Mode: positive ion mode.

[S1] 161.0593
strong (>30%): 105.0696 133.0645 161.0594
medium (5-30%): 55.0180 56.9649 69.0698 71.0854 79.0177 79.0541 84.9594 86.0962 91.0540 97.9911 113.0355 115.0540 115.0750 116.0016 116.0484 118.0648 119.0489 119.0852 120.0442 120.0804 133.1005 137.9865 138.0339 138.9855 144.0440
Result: Precursor loses CO to 133.0645, C2H2O to 119.0489, C2H7N to 116.0016, CH2O2 to 115.0540. Small ions: 115.0540 C9H7+, 105.0696 C8H9+, 91.0540 C7H7+, 86.0962 C5H12N+, 79.0541 C6H7+, 79.0177 C5H3O+, 55.0180 C3H3O+. Retention time: 2.0 min.

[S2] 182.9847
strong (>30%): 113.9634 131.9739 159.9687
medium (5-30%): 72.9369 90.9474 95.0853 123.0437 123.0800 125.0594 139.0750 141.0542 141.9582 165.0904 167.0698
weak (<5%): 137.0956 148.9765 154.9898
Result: Reads as iron adduct ion (FeC5H7N2O2+). This scan alone may not settle the call. (p = 0.92). Retention time: 2.0 min.

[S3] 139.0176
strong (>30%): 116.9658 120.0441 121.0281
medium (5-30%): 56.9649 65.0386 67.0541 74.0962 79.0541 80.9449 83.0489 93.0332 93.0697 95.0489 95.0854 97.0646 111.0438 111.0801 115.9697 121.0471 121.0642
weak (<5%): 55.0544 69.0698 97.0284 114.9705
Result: Small ions: 65.0386 C5H5+. Retention time: 2.0 min.

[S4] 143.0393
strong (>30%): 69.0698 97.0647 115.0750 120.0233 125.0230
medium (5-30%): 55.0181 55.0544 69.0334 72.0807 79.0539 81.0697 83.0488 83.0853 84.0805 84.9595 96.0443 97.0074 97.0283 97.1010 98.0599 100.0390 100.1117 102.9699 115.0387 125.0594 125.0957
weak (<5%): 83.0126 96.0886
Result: Small ions: 98.0599 C5H8NO+, 97.0647 C6H9O+, 96.0443 C5H6NO+, 83.0488 C5H7O+, 81.0697 C6H9+, 79.0539 C6H7+, 69.0698 C5H9+, 69.0334 C4H5O+. Retention time: 2.1 min.

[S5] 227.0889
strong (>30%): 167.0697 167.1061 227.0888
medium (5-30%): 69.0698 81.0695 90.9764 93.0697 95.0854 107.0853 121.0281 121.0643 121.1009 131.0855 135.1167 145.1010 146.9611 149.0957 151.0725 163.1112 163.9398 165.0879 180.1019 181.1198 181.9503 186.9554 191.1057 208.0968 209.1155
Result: Small ions: 121.0643 C8H9O+, 95.0854 C7H11+, 81.0695 C6H9+, 69.0698 C5H9+. Retention time: 2.1 min.

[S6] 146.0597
strong (>30%): 146.0596 [precursor]
medium (5-30%): 118.0648 [C8H8N+ (loss of CO)] 122.0189 128.0492 [C9H6N+ (loss of H2O)]
weak (<5%): 72.0807 85.0282 91.0540 [C7H7+ (loss of C2HNO)] 99.0436 100.0753 100.1118 103.0539 [C8H7+ (loss of HNCO)] 105.0695 117.0694 119.0489 [C8H7O+ (loss of HCN)] 119.0676 119.0851 123.0218 123.9641 124.0147
Result: Ion formula probably C9H8NO+. (p = 0.88). Retention time: 2.1 min.

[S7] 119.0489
strong (>30%): 91.0540 [C7H7+ (loss of CO)] 119.0489 [precursor]
medium (5-30%): 65.0386 [C5H5+ (loss of C3H2O)] 92.0492
weak (<5%): 95.0489
Result: The ion is C8H7O+. (p = 0.99). Retention time: 2.1 min.
Chance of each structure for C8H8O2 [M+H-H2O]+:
Phenylacetic acid, O=C(O)Cc1ccccc1: 30%
none of these: 70%

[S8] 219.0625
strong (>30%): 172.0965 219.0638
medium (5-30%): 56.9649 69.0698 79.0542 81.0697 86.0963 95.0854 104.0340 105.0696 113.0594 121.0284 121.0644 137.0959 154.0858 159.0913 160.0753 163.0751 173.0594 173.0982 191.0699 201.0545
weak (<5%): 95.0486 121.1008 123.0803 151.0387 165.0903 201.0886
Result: Small ions: 123.0803 C8H11O+, 121.0644 C8H9O+, 113.0594 C6H9O2+, 105.0696 C8H9+, 104.0340 C3H6NO3+, 95.0854 C7H11+, 95.0486 C6H7O+, 86.0963 C5H12N+, 81.0697 C6H9+, 79.0542 C6H7+, 69.0698 C5H9+. Commonly read as 86.0963 (leucine or isoleucine immonium), though other structures fit. Retention time: 2.1 min.

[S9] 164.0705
strong (>30%): 164.0700 [precursor]
medium (5-30%): 79.0540 [C6H7+ (loss of C3H3NO2)] 91.0541 [C7H7+ (loss of C2H3NO2)] 93.0697 [C7H9+ (loss of C2HNO2)] 105.0696 [C8H9+ (loss of CHNO2)] 109.1010 117.0696 119.0852 123.0438 [C7H7O2+ (loss of C2H3N)] 135.0800 139.9819 147.0435 [C9H7O2+ (loss of NH3)] 147.0801
weak (<5%): 67.0542 [C5H7+ (loss of C4H3NO2)] 81.0697 [C6H9+ (loss of C3HNO2)] 95.0489 [C6H7O+ (loss of C3H3NO)] 95.0853 107.0490 [C7H7O+ (loss of C2H3NO)] 107.0852 121.0644 [C8H9O+ (loss of HNCO)] 123.0801 135.0912 136.0751 [C8H10NO+ (loss of CO)] 137.0959 140.0293 140.9816 146.0591 [C9H8NO+ (loss of H2O)] 147.0549
Result: Ion formula probably C9H10NO2+. (p = 0.78). Retention time: 2.1 min.

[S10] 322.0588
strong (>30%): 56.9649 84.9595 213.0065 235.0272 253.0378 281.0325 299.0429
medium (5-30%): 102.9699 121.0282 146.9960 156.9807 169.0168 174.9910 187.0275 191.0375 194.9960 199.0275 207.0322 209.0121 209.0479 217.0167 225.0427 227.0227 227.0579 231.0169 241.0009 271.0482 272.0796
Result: Reads as calcium adduct ion (CaC13H16NO6+). (p = 0.72). Retention time: 2.1 min.

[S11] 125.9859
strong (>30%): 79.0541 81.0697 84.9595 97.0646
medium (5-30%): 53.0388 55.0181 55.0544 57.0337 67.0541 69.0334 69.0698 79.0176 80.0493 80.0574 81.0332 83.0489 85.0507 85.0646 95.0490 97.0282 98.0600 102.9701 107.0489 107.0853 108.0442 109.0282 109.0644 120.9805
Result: Small ions: 79.0176 C5H3O+. Retention time: 2.2 min.

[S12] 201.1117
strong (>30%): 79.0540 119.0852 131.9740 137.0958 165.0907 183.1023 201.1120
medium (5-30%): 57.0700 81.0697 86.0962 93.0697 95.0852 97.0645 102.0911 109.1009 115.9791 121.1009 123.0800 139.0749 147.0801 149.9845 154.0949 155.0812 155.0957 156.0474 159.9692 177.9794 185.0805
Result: Precursor loses H2O to 183.1023, 2 H2O to 165.0907, 3 H2O to 147.0801, CH2O2 + H2O to 137.0958. Small ions: 155.0812 C7H11N2O2+, 137.0958 C9H13O+, 123.0800 C8H11O+, 121.1009 C9H13+, 109.1009 C8H13+, 97.0645 C6H9O+, 95.0852 C7H11+, 93.0697 C7H9+, 81.0697 C6H9+, 79.0540 C6H7+, 57.0700 C4H9+. Retention time: 2.2 min.

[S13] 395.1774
strong (>30%): 113.0206 [C3H6NaO3+] 217.0378 287.1357 [C14H20N2NaO3+] 395.1788 [precursor]
medium (5-30%): 64.9926 69.0698 [C5H9+] 90.9765 121.0285 [C7H5O2+] 135.9349 152.9713 235.0483 246.1334 [C11H20NO5+] 275.1349 [C13H20N2NaO3+]
Result: Ion formula probably C17H28N2NaO7+. (p = 0.68). Retention time: 2.2 min.

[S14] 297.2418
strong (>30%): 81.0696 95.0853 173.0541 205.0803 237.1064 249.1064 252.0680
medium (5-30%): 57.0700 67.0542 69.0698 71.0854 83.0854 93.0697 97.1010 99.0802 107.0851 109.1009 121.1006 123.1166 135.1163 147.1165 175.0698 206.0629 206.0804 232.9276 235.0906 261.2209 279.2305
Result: The ion is C18H33O3+. Some main peaks are unassigned, so the spectrum may be mixed. Retention time: 2.2 min.

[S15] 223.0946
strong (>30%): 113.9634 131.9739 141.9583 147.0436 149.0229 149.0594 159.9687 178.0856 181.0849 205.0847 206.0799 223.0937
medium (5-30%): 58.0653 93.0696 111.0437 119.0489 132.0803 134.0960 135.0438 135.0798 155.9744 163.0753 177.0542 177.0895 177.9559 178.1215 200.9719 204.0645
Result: Precursor loses H2O to 205.0847, C2H2O to 181.0849, CH2O2 to 177.0895. Small ions: 135.0798 C9H11O+, 132.0803 C9H10N+, 111.0437 C6H7O2+, 93.0696 C7H9+, 58.0653 C3H8N+. Retention time: 2.2 min.

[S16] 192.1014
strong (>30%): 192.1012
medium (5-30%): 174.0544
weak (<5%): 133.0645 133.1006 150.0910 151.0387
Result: Ion formula probably C11H14NO2+. Retention time: 2.2 min.

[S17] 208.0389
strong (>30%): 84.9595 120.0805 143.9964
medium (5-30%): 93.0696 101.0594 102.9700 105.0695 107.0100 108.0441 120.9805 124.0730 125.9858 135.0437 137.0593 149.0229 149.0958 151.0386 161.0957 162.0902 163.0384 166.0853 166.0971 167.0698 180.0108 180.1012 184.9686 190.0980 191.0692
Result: Likely inorganic or metal-containing ion. This scan alone may not settle the call. (p = 0.78). Retention time: 2.2 min.

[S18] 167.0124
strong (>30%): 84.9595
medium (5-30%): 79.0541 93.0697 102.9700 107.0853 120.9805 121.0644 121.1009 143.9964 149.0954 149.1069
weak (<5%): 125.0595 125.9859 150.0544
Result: Likely inorganic or metal-containing ion. (p = 0.80). Retention time: 2.2 min.

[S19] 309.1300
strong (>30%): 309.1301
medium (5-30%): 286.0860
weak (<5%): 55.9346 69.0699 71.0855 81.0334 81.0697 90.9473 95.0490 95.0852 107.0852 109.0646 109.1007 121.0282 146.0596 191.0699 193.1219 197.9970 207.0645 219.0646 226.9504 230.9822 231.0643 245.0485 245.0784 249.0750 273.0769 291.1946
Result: The ion is C14H22NaO6+. This scan alone may not settle the call. Retention time: 2.3 min.

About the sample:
Source: Alternaria
Mass spectrometer: Q Exactive
Run details: method: C18 reverse phase, positive ESI, Q Exactive; material: fungal culture extract; time: 3 weeks; extract: ethyl acetate
Study: Chemical and Genetic Fungal Diversity
